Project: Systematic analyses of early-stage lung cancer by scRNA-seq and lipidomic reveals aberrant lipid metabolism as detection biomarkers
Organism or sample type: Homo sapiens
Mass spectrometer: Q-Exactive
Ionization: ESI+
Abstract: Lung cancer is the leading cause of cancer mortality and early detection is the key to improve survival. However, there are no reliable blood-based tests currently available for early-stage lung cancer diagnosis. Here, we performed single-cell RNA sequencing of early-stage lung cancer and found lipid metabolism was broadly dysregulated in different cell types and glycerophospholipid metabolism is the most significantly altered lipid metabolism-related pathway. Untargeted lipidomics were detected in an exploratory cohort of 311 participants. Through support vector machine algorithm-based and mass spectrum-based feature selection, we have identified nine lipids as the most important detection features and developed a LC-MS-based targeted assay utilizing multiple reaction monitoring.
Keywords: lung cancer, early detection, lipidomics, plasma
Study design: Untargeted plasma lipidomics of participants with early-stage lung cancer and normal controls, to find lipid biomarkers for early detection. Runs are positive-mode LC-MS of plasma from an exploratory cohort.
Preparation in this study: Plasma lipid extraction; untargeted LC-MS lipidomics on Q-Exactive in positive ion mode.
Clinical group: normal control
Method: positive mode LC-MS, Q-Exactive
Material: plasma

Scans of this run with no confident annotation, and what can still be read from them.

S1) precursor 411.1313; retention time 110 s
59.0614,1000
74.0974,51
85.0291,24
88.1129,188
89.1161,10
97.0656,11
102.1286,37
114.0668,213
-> By mass alone: 88.1129 C5H14N+, 74.0974 C4H12N+, 59.0614 C2H7N2+. Candidate ion formulas, none certain: C20H19N4O6+ 0.15.

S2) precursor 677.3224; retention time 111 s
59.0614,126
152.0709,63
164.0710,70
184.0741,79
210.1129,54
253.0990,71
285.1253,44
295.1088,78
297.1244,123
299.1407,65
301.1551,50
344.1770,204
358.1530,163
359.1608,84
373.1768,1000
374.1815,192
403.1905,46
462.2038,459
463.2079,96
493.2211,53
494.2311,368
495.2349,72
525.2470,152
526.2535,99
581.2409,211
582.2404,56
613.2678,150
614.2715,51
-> Tentative composition C36H45N4O9+.

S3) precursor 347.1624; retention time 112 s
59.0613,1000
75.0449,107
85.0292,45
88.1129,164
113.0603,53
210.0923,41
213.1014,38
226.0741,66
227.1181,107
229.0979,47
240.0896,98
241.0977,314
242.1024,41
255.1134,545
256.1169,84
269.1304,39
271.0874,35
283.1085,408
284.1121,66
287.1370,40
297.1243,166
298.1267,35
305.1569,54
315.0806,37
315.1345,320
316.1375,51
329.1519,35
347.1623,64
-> Likely formula C18H22N2O5 ([M+H]+, ion C18H23N2O5+). A better scan would help confirm this.

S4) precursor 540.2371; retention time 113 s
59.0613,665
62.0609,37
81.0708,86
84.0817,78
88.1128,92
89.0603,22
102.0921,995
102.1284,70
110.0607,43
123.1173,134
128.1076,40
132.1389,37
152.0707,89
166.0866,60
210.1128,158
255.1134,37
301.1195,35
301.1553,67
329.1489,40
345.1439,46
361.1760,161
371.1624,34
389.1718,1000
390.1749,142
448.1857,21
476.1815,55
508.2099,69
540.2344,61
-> By mass alone: 102.1284 C6H16N+, 88.1128 C5H14N+, 84.0817 C5H10N+, 81.0708 C6H9+, 59.0613 C2H7N2+.

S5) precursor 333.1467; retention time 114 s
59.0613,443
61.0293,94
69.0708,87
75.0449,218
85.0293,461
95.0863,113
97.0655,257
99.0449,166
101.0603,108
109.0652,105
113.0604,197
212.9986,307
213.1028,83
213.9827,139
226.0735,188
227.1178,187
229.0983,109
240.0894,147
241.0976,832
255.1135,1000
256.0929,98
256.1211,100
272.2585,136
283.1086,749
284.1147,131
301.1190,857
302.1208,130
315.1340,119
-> Likely formula C17H20N2O5 ([M+H]+, ion C17H21N2O5+). A better scan would help confirm this.

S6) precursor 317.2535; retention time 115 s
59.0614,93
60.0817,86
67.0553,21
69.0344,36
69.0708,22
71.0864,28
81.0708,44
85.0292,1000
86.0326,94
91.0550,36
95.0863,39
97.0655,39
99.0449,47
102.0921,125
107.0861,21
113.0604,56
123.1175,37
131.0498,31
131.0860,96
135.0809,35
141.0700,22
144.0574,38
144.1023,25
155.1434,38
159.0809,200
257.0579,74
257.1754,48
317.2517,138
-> By mass alone: 85.0292 C4H5O2+, 60.0817 C3H10N+, 59.0614 C2H7N2+.

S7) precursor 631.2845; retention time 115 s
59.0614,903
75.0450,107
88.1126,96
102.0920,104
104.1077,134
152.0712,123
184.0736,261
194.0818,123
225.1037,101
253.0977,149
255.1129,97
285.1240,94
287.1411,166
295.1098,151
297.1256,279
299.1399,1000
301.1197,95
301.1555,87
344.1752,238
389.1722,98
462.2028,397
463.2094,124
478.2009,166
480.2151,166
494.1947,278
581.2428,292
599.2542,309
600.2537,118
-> By mass alone: 104.1077 C5H14NO+, 88.1126 C5H14N+, 75.0450 C3H7O2+, 59.0614 C2H7N2+.

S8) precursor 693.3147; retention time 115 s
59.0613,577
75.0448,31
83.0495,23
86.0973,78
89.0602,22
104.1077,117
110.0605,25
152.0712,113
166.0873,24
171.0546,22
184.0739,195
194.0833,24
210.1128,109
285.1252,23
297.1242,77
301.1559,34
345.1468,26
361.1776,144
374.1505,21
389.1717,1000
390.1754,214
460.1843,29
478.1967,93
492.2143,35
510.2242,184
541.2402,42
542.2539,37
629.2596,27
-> By mass alone: 104.1077 C5H14NO+, 86.0973 C5H12N+, 59.0613 C2H7N2+.

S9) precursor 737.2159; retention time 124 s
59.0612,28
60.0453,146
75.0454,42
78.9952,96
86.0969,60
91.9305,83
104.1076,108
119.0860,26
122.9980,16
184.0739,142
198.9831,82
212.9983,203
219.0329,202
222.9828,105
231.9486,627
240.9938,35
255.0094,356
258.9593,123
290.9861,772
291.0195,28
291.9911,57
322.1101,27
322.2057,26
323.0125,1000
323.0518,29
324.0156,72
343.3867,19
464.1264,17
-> By mass alone: 104.1076 C5H14NO+, 86.0969 C5H12N+, 60.0453 C2H6NO+.

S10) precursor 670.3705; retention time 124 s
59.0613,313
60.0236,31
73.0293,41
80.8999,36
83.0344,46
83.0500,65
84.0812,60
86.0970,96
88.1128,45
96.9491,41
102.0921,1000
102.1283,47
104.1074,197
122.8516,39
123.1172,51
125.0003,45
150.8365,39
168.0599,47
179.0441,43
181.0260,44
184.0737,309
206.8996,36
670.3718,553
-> By mass alone: 104.1074 C5H14NO+, 86.0970 C5H12N+, 84.0812 C5H10N+, 59.0613 C2H7N2+.

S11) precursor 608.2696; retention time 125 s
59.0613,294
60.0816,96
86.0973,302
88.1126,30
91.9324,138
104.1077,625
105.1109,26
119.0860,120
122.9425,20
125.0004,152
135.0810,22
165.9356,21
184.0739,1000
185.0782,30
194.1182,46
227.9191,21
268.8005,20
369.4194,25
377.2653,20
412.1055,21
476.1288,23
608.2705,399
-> By mass alone: 119.0860 C9H11+, 104.1077 C5H14NO+, 86.0973 C5H12N+, 60.0816 C3H10N+, 59.0613 C2H7N2+.

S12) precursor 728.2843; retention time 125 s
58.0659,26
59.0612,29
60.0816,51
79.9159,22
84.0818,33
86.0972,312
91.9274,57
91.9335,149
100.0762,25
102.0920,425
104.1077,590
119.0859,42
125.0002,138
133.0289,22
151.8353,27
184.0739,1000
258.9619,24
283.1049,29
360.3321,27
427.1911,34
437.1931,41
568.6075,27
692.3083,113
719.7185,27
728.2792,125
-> Mass differences fit HCl to 692.3083. By mass alone: 104.1077 C5H14NO+, 86.0972 C5H12N+, 60.0816 C3H10N+.

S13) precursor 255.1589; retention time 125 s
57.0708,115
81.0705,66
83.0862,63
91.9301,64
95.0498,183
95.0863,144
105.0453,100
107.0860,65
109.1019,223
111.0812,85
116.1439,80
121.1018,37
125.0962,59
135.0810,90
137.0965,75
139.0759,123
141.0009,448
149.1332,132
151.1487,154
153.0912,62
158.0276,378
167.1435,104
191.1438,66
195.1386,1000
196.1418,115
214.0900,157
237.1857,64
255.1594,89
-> Mass differences fit C2H4O2 to 195.1386, C6H10O4 to 109.1019. Likely formula C14H22O4 ([M+H]+, ion C14H23O4+).

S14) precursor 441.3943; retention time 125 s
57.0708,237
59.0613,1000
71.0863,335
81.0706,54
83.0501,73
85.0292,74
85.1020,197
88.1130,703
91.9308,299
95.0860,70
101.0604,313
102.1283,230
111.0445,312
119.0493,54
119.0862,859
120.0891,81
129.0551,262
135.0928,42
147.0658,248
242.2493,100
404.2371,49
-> Likely formula C27H52O4 ([M+H]+, ion C27H53O4+).
Ranked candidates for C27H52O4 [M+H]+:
CCCCCCCCCCCCCOC(=O)CCCCC(=O)OCCCCCCCC (in silico) 14%
not listed 86%

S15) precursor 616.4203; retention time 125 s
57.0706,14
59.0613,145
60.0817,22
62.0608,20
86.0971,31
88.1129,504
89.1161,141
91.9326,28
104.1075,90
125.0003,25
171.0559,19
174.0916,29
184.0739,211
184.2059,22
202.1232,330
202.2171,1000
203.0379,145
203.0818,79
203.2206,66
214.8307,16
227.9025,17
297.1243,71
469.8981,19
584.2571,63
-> By mass alone: 104.1075 C5H14NO+, 88.1129 C5H14N+, 59.0613 C2H7N2+.

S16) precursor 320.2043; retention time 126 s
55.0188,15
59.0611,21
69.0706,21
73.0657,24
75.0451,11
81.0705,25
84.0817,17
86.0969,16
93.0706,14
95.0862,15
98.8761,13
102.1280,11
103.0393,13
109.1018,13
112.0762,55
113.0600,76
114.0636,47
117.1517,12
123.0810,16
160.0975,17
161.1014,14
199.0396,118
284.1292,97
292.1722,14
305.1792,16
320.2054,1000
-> By mass alone: 95.0862 C7H11+, 93.0706 C7H9+, 86.0969 C5H12N+, 84.0817 C5H10N+, 81.0705 C6H9+, 69.0706 C5H9+, 59.0611 C2H7N2+, 55.0188 C3H3O+.

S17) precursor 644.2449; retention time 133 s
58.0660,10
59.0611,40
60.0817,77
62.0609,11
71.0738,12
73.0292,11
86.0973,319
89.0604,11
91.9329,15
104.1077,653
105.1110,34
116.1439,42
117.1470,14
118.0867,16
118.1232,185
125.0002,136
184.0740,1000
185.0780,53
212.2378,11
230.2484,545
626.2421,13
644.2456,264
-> By mass alone: 118.1232 C6H16NO+, 104.1077 C5H14NO+, 86.0973 C5H12N+, 60.0817 C3H10N+.

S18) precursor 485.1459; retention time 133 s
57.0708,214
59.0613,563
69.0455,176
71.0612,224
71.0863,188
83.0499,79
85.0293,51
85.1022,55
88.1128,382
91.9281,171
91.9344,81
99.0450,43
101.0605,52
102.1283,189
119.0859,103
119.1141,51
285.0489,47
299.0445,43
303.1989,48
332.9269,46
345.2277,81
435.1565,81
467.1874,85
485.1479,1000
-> Tentative composition C20H32NaO8P2+. Another ion of the same compound would help confirm this.

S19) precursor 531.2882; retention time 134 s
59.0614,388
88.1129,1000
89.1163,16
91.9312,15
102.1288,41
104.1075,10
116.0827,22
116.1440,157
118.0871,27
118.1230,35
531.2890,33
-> By mass alone: 116.1440 C7H18N+, 88.1129 C5H14N+, 59.0614 C2H7N2+.
